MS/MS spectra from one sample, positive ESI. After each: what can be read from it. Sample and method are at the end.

{"id": "S1", "precursor_mz": 1101.7006, "precursor_charge": "1+", "ce": 35, "mz": [339.178, 391.378, 485.261, 486.262, 504.258, 535.988, 607.395, 647.287, 665.243, 891.374, 892.491, 970.446, 1043.478, 1083.523], "h": [4, 3, 15, 7, 4, 5, 11, 24, 100, 8, 7, 7, 17, 24], "ann": ["", "", "", "", "", "", "", "", "C33H37N4O11+", "", "", "", "", ""]}
Annotation: [M+H]+ of C60H92N8O11; a weak lead is Aureobasidin A, CCC(C)C1NC(=O)C2CCCN2C(=O)C(Cc2ccccc2)N(C)C(=O)C(Cc2ccccc2)NC(=O)C(C(C)C)N(C)C(=O)C(C(C)CC)OC(=O)C(C(C)(C)O)N(C)C(=O)C(CC(C)C)NC(=O)C(C(C)C)N(C)C1=O or something close to it. A better scan would help confirm this. RT = 1.3 min.
Candidates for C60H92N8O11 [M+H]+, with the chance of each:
- Aureobasidin A, CCC(C)C1NC(=O)C2CCCN2C(=O)C(Cc2ccccc2)N(C)C(=O)C(Cc2ccccc2)NC(=O)C(C(C)C)N(C)C(=O)C(C(C)CC)OC(=O)C(C(C)(C)O)N(C)C(=O)C(CC(C)C)NC(=O)C(C(C)C)N(C)C1=O 52%
- CCC(C)C1OC(=O)C(C(C)(C)O)N(C)C(=O)C(CC(C)C)NC(=O)C(C(C)C)N(C)C(=O)C(CC(C)C)NC(=O)C2CCCN2C(=O)C(Cc2ccccc2)N(C)C(=O)C(Cc2ccccc2)NC(=O)C(C(C)C)N(C)C1=O 9%
- CCC(C)C1NC(=O)C2CCCN2C(=O)C(Cc2ccccc2)N(C)C(=O)C(Cc2ccccc2)NC(=O)C(C(C)C)N(C)C(=O)C(C(C)CC)OC(=O)C(C(O)CC)N(C)C(=O)C(CC(C)C)NC(=O)C(C(C)C)N(C)C1=O 4%
- CCC(C)C1N=C(O)C2CCCN2C(=O)C(C(O)c2ccccc2)N(C)C(=O)C(Cc2ccccc2)N=C(O)C(C(C)C)N(C)C(=O)C(C(C)CC)OC(=O)C(C(C)C)N(C)C(=O)C(CC(C)C)N=C(O)C(C(C)C)N(C)C1=O 4%
- CCC(C)C1NC(=O)C2CCCN2C(=O)C(Cc2ccccc2)N(C)C(=O)C(Cc2ccccc2)NC(=O)C(C(C)C)N(C)C(=O)C(C(C)CC)OC(=O)C(C(C)CO)N(C)C(=O)C(CC(C)C)NC(=O)C(C(C)C)N(C)C1=O 3%
- other 28%

{"id": "S2", "precursor_mz": 1101.7034, "precursor_charge": "1+", "ce": 35, "mz": [339.234, 485.348, 486.264, 504.346, 607.231, 632.322, 647.374, 665.261, 891.372, 892.480, 970.510, 988.445, 1043.395, 1083.526], "h": [4, 20, 8, 5, 8, 4, 25, 100, 6, 6, 5, 4, 15, 29], "ann": ["", "", "", "", "", "", "", "", "", "C46H66N7O11+", "", "", "", ""]}
Annotation: [M+H]+ of C60H92N8O11; a weak lead is Aureobasidin A, CCC(C)C1NC(=O)C2CCCN2C(=O)C(Cc2ccccc2)N(C)C(=O)C(Cc2ccccc2)NC(=O)C(C(C)C)N(C)C(=O)C(C(C)CC)OC(=O)C(C(C)(C)O)N(C)C(=O)C(CC(C)C)NC(=O)C(C(C)C)N(C)C1=O or something close to it. A better scan would help confirm this. RT = 1.4 min.
Candidates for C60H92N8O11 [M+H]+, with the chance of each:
- Aureobasidin A, CCC(C)C1NC(=O)C2CCCN2C(=O)C(Cc2ccccc2)N(C)C(=O)C(Cc2ccccc2)NC(=O)C(C(C)C)N(C)C(=O)C(C(C)CC)OC(=O)C(C(C)(C)O)N(C)C(=O)C(CC(C)C)NC(=O)C(C(C)C)N(C)C1=O 52%
- CCC(C)C1OC(=O)C(C(C)(C)O)N(C)C(=O)C(CC(C)C)NC(=O)C(C(C)C)N(C)C(=O)C(CC(C)C)NC(=O)C2CCCN2C(=O)C(Cc2ccccc2)N(C)C(=O)C(Cc2ccccc2)NC(=O)C(C(C)C)N(C)C1=O 9%
- CCC(C)C1NC(=O)C2CCCN2C(=O)C(Cc2ccccc2)N(C)C(=O)C(Cc2ccccc2)NC(=O)C(C(C)C)N(C)C(=O)C(C(C)CC)OC(=O)C(C(O)CC)N(C)C(=O)C(CC(C)C)NC(=O)C(C(C)C)N(C)C1=O 4%
- CCC(C)C1N=C(O)C2CCCN2C(=O)C(C(O)c2ccccc2)N(C)C(=O)C(Cc2ccccc2)N=C(O)C(C(C)C)N(C)C(=O)C(C(C)CC)OC(=O)C(C(C)C)N(C)C(=O)C(CC(C)C)N=C(O)C(C(C)C)N(C)C1=O 3%
- CCC(C)C1NC(=O)C2CCN(C2)C(=O)C(Cc2ccccc2)N(C)C(=O)C(Cc2ccccc2)NC(=O)C(C(C)C)N(C)C(=O)C(C(C)CC)OC(=O)C(C(C)(C)O)N(C)C(=O)C(CC(C)C)NC(=O)C(C(C)C)N(C)C1=O 3%
- other 29%

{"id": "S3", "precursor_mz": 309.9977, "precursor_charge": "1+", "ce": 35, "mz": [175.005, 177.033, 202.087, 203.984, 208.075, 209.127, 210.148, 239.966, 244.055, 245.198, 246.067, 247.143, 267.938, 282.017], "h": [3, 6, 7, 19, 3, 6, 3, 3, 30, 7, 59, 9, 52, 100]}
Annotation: Likely inorganic or metal-containing ion. A better scan would help confirm this. RT = 1.4 min

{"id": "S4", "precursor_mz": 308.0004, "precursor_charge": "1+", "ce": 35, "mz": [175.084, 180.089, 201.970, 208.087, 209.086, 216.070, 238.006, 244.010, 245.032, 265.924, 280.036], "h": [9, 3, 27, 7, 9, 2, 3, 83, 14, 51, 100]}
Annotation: Likely inorganic or metal-containing ion. A better scan would help confirm this. RT = 1.5 min

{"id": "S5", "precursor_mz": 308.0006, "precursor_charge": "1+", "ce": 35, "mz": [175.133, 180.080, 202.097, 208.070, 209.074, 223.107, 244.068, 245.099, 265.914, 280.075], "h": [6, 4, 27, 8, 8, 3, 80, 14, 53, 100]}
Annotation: Likely inorganic or metal-containing ion. A better scan would help confirm this. RT = 1.3 min

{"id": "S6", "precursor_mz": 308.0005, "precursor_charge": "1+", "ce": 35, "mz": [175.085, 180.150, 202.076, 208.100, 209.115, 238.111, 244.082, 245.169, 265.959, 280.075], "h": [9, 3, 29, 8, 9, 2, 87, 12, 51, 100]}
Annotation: Likely inorganic or metal-containing ion. A better scan would help confirm this. RT = 1.4 min

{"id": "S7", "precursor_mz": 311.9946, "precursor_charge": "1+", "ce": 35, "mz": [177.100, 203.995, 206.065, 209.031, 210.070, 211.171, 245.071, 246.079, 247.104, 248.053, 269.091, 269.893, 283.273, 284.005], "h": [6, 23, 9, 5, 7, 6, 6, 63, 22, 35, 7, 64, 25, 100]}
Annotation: Likely inorganic or metal-containing ion. A better scan would help confirm this. RT = 1.3 min

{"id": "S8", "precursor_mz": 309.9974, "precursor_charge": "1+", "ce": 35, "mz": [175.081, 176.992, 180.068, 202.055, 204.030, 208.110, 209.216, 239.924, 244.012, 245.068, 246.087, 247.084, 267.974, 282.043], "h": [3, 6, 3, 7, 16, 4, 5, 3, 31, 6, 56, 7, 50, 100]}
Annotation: Likely inorganic or metal-containing ion. A better scan would help confirm this. RT = 1.3 min

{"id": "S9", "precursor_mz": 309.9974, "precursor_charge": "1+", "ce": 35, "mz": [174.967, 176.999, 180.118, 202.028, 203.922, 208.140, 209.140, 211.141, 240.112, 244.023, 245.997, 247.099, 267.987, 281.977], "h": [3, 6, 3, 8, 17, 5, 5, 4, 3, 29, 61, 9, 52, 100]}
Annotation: Likely inorganic or metal-containing ion. A better scan would help confirm this. RT = 1.4 min

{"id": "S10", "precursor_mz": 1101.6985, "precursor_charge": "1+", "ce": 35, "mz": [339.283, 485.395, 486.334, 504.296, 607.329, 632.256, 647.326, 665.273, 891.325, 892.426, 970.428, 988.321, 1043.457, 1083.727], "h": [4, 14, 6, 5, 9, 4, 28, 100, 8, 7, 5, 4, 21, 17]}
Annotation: [M+H]+ of C60H92N8O11; a weak lead is Aureobasidin A, CCC(C)C1NC(=O)C2CCCN2C(=O)C(Cc2ccccc2)N(C)C(=O)C(Cc2ccccc2)NC(=O)C(C(C)C)N(C)C(=O)C(C(C)CC)OC(=O)C(C(C)(C)O)N(C)C(=O)C(CC(C)C)NC(=O)C(C(C)C)N(C)C1=O or something close to it. A better scan would help confirm this. RT = 1.5 min.
Candidates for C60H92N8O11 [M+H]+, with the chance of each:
- Aureobasidin A, CCC(C)C1NC(=O)C2CCCN2C(=O)C(Cc2ccccc2)N(C)C(=O)C(Cc2ccccc2)NC(=O)C(C(C)C)N(C)C(=O)C(C(C)CC)OC(=O)C(C(C)(C)O)N(C)C(=O)C(CC(C)C)NC(=O)C(C(C)C)N(C)C1=O 52%
- CCC(C)C1OC(=O)C(C(C)(C)O)N(C)C(=O)C(CC(C)C)NC(=O)C(C(C)C)N(C)C(=O)C(CC(C)C)NC(=O)C2CCCN2C(=O)C(Cc2ccccc2)N(C)C(=O)C(Cc2ccccc2)NC(=O)C(C(C)C)N(C)C1=O 9%
- CCC(C)C1NC(=O)C2CCCN2C(=O)C(Cc2ccccc2)N(C)C(=O)C(Cc2ccccc2)NC(=O)C(C(C)C)N(C)C(=O)C(C(C)CC)OC(=O)C(C(O)CC)N(C)C(=O)C(CC(C)C)NC(=O)C(C(C)C)N(C)C1=O 4%
- CCC(C)C1N=C(O)C2CCCN2C(=O)C(C(O)c2ccccc2)N(C)C(=O)C(Cc2ccccc2)N=C(O)C(C(C)C)N(C)C(=O)C(C(C)CC)OC(=O)C(C(C)C)N(C)C(=O)C(CC(C)C)N=C(O)C(C(C)C)N(C)C1=O 3%
- CCC(C)C1NC(=O)C2CCN(C2)C(=O)C(Cc2ccccc2)N(C)C(=O)C(Cc2ccccc2)NC(=O)C(C(C)C)N(C)C(=O)C(C(C)CC)OC(=O)C(C(C)(C)O)N(C)C(=O)C(CC(C)C)NC(=O)C(C(C)C)N(C)C1=O 3%
- other 29%

{"id": "S11", "precursor_mz": 1101.6992, "precursor_charge": "1+", "ce": 35, "mz": [339.062, 391.277, 485.260, 486.266, 504.286, 607.252, 647.196, 665.266, 891.442, 892.455, 970.474, 988.391, 1043.460, 1083.562], "h": [6, 3, 17, 8, 4, 11, 34, 100, 9, 4, 6, 4, 18, 27], "ann": ["", "", "", "", "", "", "C32H31N4O11+", "", "", "", "", "", "", ""]}
Annotation: [M+H]+ of C60H92N8O11; a weak lead is Aureobasidin A, CCC(C)C1NC(=O)C2CCCN2C(=O)C(Cc2ccccc2)N(C)C(=O)C(Cc2ccccc2)NC(=O)C(C(C)C)N(C)C(=O)C(C(C)CC)OC(=O)C(C(C)(C)O)N(C)C(=O)C(CC(C)C)NC(=O)C(C(C)C)N(C)C1=O or something close to it. A better scan would help confirm this. RT = 1.5 min.
Candidates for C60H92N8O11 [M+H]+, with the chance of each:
- Aureobasidin A, CCC(C)C1NC(=O)C2CCCN2C(=O)C(Cc2ccccc2)N(C)C(=O)C(Cc2ccccc2)NC(=O)C(C(C)C)N(C)C(=O)C(C(C)CC)OC(=O)C(C(C)(C)O)N(C)C(=O)C(CC(C)C)NC(=O)C(C(C)C)N(C)C1=O 52%
- CCC(C)C1OC(=O)C(C(C)(C)O)N(C)C(=O)C(CC(C)C)NC(=O)C(C(C)C)N(C)C(=O)C(CC(C)C)NC(=O)C2CCCN2C(=O)C(Cc2ccccc2)N(C)C(=O)C(Cc2ccccc2)NC(=O)C(C(C)C)N(C)C1=O 9%
- CCC(C)C1NC(=O)C2CCCN2C(=O)C(Cc2ccccc2)N(C)C(=O)C(Cc2ccccc2)NC(=O)C(C(C)C)N(C)C(=O)C(C(C)CC)OC(=O)C(C(O)CC)N(C)C(=O)C(CC(C)C)NC(=O)C(C(C)C)N(C)C1=O 4%
- CCC(C)C1N=C(O)C2CCCN2C(=O)C(C(O)c2ccccc2)N(C)C(=O)C(Cc2ccccc2)N=C(O)C(C(C)C)N(C)C(=O)C(C(C)CC)OC(=O)C(C(C)C)N(C)C(=O)C(CC(C)C)N=C(O)C(C(C)C)N(C)C1=O 3%
- CCC(C)C1NC(=O)C2CCN(C2)C(=O)C(Cc2ccccc2)N(C)C(=O)C(Cc2ccccc2)NC(=O)C(C(C)C)N(C)C(=O)C(C(C)CC)OC(=O)C(C(C)(C)O)N(C)C(=O)C(CC(C)C)NC(=O)C(C(C)C)N(C)C1=O 3%
- other 29%

{"id": "S12", "precursor_mz": 1101.7006, "precursor_charge": "1+", "ce": 35, "mz": [339.291, 485.318, 486.282, 504.255, 607.286, 632.322, 647.361, 665.286, 891.360, 892.224, 970.472, 988.491, 1043.509, 1083.602], "h": [6, 19, 8, 4, 10, 5, 25, 100, 5, 4, 5, 4, 19, 24], "ann": ["C21H39O3+", "", "", "", "", "", "", "", "", "", "", "", "", ""]}
Annotation: [M+H]+ of C60H92N8O11; a weak lead is Aureobasidin A, CCC(C)C1NC(=O)C2CCCN2C(=O)C(Cc2ccccc2)N(C)C(=O)C(Cc2ccccc2)NC(=O)C(C(C)C)N(C)C(=O)C(C(C)CC)OC(=O)C(C(C)(C)O)N(C)C(=O)C(CC(C)C)NC(=O)C(C(C)C)N(C)C1=O or something close to it. A better scan would help confirm this. RT = 1.3 min.
Candidates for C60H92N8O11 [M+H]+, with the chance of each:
- Aureobasidin A, CCC(C)C1NC(=O)C2CCCN2C(=O)C(Cc2ccccc2)N(C)C(=O)C(Cc2ccccc2)NC(=O)C(C(C)C)N(C)C(=O)C(C(C)CC)OC(=O)C(C(C)(C)O)N(C)C(=O)C(CC(C)C)NC(=O)C(C(C)C)N(C)C1=O 52%
- CCC(C)C1OC(=O)C(C(C)(C)O)N(C)C(=O)C(CC(C)C)NC(=O)C(C(C)C)N(C)C(=O)C(CC(C)C)NC(=O)C2CCCN2C(=O)C(Cc2ccccc2)N(C)C(=O)C(Cc2ccccc2)NC(=O)C(C(C)C)N(C)C1=O 9%
- CCC(C)C1NC(=O)C2CCCN2C(=O)C(Cc2ccccc2)N(C)C(=O)C(Cc2ccccc2)NC(=O)C(C(C)C)N(C)C(=O)C(C(C)CC)OC(=O)C(C(O)CC)N(C)C(=O)C(CC(C)C)NC(=O)C(C(C)C)N(C)C1=O 4%
- CCC(C)C1N=C(O)C2CCCN2C(=O)C(C(O)c2ccccc2)N(C)C(=O)C(Cc2ccccc2)N=C(O)C(C(C)C)N(C)C(=O)C(C(C)CC)OC(=O)C(C(C)C)N(C)C(=O)C(CC(C)C)N=C(O)C(C(C)C)N(C)C1=O 4%
- CCC(C)C1NC(=O)C2CCCN2C(=O)C(Cc2ccccc2)N(C)C(=O)C(Cc2ccccc2)NC(=O)C(C(C)C)N(C)C(=O)C(C(C)CC)OC(=O)C(C(C)CO)N(C)C(=O)C(CC(C)C)NC(=O)C(C(C)C)N(C)C1=O 3%
- other 28%

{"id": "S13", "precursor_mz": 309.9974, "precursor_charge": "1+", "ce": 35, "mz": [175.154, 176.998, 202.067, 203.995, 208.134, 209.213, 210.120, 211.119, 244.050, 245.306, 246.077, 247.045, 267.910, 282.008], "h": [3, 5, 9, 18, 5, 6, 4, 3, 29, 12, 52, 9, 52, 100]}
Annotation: Likely inorganic or metal-containing ion. A better scan would help confirm this. RT = 1.3 min

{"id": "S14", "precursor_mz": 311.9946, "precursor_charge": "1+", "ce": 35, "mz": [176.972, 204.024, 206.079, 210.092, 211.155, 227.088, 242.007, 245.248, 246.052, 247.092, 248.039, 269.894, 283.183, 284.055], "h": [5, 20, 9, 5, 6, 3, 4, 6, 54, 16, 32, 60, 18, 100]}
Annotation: Likely inorganic or metal-containing ion. A better scan would help confirm this. RT = 1.4 min

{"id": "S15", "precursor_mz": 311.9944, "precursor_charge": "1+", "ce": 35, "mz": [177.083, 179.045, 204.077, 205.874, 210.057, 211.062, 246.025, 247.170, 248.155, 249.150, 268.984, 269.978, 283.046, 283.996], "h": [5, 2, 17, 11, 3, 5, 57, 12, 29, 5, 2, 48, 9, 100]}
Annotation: Likely metal adduct ion. A better scan would help confirm this. RT = 1.5 min

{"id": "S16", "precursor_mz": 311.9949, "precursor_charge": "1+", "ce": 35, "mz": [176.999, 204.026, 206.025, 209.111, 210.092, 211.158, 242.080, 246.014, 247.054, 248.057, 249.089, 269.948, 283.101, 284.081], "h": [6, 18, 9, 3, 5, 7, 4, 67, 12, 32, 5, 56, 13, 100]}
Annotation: Likely metal adduct ion. A better scan would help confirm this. RT = 1.4 min

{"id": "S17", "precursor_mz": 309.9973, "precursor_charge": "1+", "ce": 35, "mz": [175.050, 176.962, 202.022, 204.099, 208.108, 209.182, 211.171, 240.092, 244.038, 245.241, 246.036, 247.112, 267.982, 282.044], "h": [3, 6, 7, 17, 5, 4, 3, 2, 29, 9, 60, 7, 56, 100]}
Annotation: Likely inorganic or metal-containing ion. A better scan would help confirm this. RT = 1.5 min

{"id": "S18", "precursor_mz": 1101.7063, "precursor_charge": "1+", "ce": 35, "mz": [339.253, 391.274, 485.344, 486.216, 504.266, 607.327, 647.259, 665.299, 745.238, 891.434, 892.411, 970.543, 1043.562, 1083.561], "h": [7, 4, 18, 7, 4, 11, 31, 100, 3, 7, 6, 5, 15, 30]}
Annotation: [M+H]+ of C60H92N8O11; a weak lead is Aureobasidin A, CCC(C)C1NC(=O)C2CCCN2C(=O)C(Cc2ccccc2)N(C)C(=O)C(Cc2ccccc2)NC(=O)C(C(C)C)N(C)C(=O)C(C(C)CC)OC(=O)C(C(C)(C)O)N(C)C(=O)C(CC(C)C)NC(=O)C(C(C)C)N(C)C1=O or something close to it. A better scan would help confirm this. RT = 1.4 min.
Candidates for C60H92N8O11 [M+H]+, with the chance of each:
- Aureobasidin A, CCC(C)C1NC(=O)C2CCCN2C(=O)C(Cc2ccccc2)N(C)C(=O)C(Cc2ccccc2)NC(=O)C(C(C)C)N(C)C(=O)C(C(C)CC)OC(=O)C(C(C)(C)O)N(C)C(=O)C(CC(C)C)NC(=O)C(C(C)C)N(C)C1=O 52%
- CCC(C)C1OC(=O)C(C(C)(C)O)N(C)C(=O)C(CC(C)C)NC(=O)C(C(C)C)N(C)C(=O)C(CC(C)C)NC(=O)C2CCCN2C(=O)C(Cc2ccccc2)N(C)C(=O)C(Cc2ccccc2)NC(=O)C(C(C)C)N(C)C1=O 9%
- CCC(C)C1NC(=O)C2CCCN2C(=O)C(Cc2ccccc2)N(C)C(=O)C(Cc2ccccc2)NC(=O)C(C(C)C)N(C)C(=O)C(C(C)CC)OC(=O)C(C(O)CC)N(C)C(=O)C(CC(C)C)NC(=O)C(C(C)C)N(C)C1=O 4%
- CCC(C)C1N=C(O)C2CCCN2C(=O)C(C(O)c2ccccc2)N(C)C(=O)C(Cc2ccccc2)N=C(O)C(C(C)C)N(C)C(=O)C(C(C)CC)OC(=O)C(C(C)C)N(C)C(=O)C(CC(C)C)N=C(O)C(C(C)C)N(C)C1=O 3%
- CCC(C)C1NC(=O)C2CCN(C2)C(=O)C(Cc2ccccc2)N(C)C(=O)C(Cc2ccccc2)NC(=O)C(C(C)C)N(C)C(=O)C(C(C)CC)OC(=O)C(C(C)(C)O)N(C)C(=O)C(CC(C)C)NC(=O)C(C(C)C)N(C)C1=O 3%
- other 29%

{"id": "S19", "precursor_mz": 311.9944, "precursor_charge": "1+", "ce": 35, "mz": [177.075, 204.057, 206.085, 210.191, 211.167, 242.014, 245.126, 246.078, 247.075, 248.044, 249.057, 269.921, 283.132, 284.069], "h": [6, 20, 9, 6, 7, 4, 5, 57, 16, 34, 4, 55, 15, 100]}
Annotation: Likely metal adduct ion. A better scan would help confirm this. RT = 1.4 min

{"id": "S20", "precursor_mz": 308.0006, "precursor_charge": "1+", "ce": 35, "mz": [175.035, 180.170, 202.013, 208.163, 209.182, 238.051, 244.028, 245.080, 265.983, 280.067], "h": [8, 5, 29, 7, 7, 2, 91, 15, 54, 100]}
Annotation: Likely inorganic or metal-containing ion. A better scan would help confirm this. RT = 1.3 min

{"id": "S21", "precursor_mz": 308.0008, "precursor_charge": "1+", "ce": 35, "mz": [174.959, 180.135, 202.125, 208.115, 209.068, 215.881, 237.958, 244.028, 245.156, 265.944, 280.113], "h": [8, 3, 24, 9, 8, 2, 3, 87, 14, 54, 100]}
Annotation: Likely inorganic or metal-containing ion. A better scan would help confirm this. RT = 1.4 min

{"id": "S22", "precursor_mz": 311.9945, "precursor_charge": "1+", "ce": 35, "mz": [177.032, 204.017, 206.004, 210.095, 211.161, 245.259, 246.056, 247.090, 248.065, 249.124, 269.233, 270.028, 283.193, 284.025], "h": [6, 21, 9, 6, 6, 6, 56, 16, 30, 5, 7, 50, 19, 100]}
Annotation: Likely inorganic or metal-containing ion. A better scan would help confirm this. RT = 1.3 min

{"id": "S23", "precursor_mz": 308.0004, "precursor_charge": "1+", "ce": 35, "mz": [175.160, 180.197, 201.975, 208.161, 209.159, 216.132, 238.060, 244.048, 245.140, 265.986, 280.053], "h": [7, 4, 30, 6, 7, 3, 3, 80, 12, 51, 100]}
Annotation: Likely inorganic or metal-containing ion. A better scan would help confirm this. RT = 1.5 min

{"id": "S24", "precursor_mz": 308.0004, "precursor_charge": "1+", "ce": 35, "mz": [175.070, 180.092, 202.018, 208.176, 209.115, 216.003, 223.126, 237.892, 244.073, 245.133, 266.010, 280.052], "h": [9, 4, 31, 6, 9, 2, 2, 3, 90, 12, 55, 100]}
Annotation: Likely inorganic or metal-containing ion. A better scan would help confirm this. RT = 1.5 min

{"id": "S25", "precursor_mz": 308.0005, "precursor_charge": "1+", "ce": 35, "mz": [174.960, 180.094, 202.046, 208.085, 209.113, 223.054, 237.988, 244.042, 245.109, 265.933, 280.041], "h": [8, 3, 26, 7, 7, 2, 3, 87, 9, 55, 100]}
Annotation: Likely inorganic or metal-containing ion. A better scan would help confirm this. RT = 1.3 min

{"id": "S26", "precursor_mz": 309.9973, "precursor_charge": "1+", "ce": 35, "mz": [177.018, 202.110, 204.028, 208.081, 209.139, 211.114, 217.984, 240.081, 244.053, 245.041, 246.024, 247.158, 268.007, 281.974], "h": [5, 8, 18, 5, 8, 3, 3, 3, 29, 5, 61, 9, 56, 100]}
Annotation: Likely inorganic or metal-containing ion. A better scan would help confirm this. RT = 1.5 min

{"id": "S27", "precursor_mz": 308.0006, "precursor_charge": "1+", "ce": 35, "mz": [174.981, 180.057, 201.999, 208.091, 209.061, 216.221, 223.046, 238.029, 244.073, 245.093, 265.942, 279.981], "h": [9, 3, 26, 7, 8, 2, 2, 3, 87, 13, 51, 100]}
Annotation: Likely inorganic or metal-containing ion. A better scan would help confirm this. RT = 1.4 min

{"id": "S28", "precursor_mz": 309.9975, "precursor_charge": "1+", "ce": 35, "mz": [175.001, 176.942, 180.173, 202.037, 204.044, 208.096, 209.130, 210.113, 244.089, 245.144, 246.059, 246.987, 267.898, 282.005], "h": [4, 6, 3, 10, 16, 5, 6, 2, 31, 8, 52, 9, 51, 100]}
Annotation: Likely inorganic or metal-containing ion. A better scan would help confirm this. RT = 1.3 min

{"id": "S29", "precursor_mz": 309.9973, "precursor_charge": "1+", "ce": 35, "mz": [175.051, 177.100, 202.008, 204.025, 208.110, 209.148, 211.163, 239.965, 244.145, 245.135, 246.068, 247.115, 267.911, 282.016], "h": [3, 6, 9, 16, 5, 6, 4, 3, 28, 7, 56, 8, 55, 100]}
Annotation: Likely inorganic or metal-containing ion. A better scan would help confirm this. RT = 1.5 min

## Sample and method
Source given for the study: Brassica oleracea var. capitata
Mass spectrometer: LTQ-FT (Thermo Fisher Scientific)
Sample metadata: cultivar: Kanpachi; organism: Brassica oleracea var. capitata; tissue: leaf
Data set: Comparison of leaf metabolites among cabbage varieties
